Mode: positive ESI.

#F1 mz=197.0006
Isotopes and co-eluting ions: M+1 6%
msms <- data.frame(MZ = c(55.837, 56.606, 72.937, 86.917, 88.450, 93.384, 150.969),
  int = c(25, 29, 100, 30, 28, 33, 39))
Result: Likely inorganic or metal-containing ion. A better scan would help confirm this. RT 22.4 min. CE 53.

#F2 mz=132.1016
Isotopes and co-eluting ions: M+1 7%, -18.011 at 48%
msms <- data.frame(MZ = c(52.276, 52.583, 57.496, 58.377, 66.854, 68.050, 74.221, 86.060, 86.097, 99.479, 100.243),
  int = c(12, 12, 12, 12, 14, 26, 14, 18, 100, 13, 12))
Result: Ion C6H14NO2+, likely [M+H]+ of C6H13NO2; structure open. Class: Carboxylic acids and derivatives. RT 22.5 min. CE 53.
Candidates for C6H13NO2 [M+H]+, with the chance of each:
  Isoleucine, CCC(C)C(N)C(=O)O (0.27)
  Leucine, CC(C)CC(N)C(=O)O (0.04)
  something else (0.69)
Assigned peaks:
  86.097 C5H12N+ loss of CH2O2
  86.060 C4H8NO+ loss of C2H6O
  68.050 C4H6N+ loss of C2H8O2

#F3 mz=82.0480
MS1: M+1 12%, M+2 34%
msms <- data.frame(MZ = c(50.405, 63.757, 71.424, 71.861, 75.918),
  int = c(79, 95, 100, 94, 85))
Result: Ion formula C4H5N2+; adduct and structure open. What was isolated is the M+1 isotope of that ion. RT 22.5 min. CE 53.

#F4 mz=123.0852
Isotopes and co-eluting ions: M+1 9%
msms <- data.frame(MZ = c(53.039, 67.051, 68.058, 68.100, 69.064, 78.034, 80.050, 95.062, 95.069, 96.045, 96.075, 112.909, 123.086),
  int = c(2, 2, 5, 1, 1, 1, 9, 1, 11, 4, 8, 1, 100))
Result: Precursor loses HCN to 96.075. RT 22.5 min. CE 53.

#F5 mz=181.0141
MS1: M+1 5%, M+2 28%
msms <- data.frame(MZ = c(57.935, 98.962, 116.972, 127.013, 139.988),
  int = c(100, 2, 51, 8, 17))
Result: Likely inorganic or metal-containing ion. RT 22.5 min. CE 53.

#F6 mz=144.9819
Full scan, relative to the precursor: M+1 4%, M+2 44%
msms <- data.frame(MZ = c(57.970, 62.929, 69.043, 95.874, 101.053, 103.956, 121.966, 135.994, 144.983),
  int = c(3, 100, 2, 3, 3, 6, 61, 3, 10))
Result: Likely inorganic or metal-containing ion. RT 22.5 min. CE 53.

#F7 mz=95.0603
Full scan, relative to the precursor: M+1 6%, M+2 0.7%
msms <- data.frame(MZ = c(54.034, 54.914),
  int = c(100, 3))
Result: Ion formula C5H7N2+; adduct and structure open. A better scan would help confirm this. RT 22.5 min. CE 53.
Assigned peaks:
  54.034 C3H4N+ loss of C2H3N

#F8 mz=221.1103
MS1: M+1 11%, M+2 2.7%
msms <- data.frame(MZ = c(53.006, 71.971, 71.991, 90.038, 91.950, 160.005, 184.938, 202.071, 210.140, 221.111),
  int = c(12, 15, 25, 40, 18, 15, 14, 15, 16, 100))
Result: Tentatively Xylazine, Cc1cccc(C)c1NC1=NCCCS1 (C12H16N2S, [M+H]+). RT 22.5 min. CE 53.

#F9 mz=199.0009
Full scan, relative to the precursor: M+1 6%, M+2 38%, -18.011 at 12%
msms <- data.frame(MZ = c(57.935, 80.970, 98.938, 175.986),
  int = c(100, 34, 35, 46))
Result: Likely inorganic or metal-containing ion. RT 22.5 min. CE 53.

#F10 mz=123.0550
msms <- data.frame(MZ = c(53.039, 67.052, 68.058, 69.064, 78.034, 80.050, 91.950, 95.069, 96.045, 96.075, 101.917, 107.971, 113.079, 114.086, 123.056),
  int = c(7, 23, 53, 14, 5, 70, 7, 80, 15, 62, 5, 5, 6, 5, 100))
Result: Ion formula C6H7N2O+; adduct and structure open. The spectrum may be mixed. RT 22.5 min. CE 53.

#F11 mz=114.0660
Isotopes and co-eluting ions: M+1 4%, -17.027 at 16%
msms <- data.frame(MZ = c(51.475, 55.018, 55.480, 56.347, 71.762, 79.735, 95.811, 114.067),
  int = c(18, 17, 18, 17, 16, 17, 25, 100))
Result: Tentative composition C4H8N3O+. A better scan would help confirm this. RT 22.5 min. CE 53.

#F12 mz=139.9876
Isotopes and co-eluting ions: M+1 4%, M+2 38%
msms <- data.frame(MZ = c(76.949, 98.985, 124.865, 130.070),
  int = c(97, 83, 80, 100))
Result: Likely inorganic or metal-containing ion. RT 22.5 min. CE 53.

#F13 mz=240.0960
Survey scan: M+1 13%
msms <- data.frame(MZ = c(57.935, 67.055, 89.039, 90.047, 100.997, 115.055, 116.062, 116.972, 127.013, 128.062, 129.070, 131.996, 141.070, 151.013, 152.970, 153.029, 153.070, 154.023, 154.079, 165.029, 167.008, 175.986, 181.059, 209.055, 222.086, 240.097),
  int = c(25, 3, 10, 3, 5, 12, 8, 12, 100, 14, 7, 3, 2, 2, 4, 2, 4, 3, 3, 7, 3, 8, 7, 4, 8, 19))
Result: Ion formula C13H17ClNO+; adduct and structure open. What was isolated is the M+2 isotope of that ion. RT 22.4 min. CE 53.

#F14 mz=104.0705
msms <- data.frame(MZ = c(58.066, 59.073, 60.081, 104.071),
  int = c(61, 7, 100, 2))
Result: Ion C4H10NO2+, likely [M+H]+ of C4H9NO2; structure open. The spectrum may be mixed. RT 22.4 min. CE 53.
Assigned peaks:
  104.071 precursor
  60.081 C3H10N+ loss of CO2
  58.066 C3H8N+ loss of CH2O2

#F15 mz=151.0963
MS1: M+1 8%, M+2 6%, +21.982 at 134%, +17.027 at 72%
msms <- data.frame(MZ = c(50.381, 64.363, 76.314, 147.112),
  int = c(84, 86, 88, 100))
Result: Tentative composition C6H15O4+. A better scan would help confirm this. Some main peaks are unassigned, so the spectrum may be mixed. RT 22.4 min. CE 53.

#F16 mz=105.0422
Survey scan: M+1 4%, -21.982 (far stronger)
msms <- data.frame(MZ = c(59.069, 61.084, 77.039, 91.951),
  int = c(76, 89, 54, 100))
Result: Ion formula C4H6N2Na+; adduct and structure open. Another ion of the same compound would help confirm this. RT 22.5 min. CE 53.

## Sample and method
Sample origin: Rattus norvegicus
Mass spectrometer: Thermo Q Exactive Orbitrap
Study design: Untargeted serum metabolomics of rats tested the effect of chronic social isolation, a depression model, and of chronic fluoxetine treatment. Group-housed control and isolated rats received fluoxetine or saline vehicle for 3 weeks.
Time: 3 weeks treatment
Treatment: fluoxetine
Health: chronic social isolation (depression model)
Material: serum
Dose: 15 mg/kg/day
Dataset: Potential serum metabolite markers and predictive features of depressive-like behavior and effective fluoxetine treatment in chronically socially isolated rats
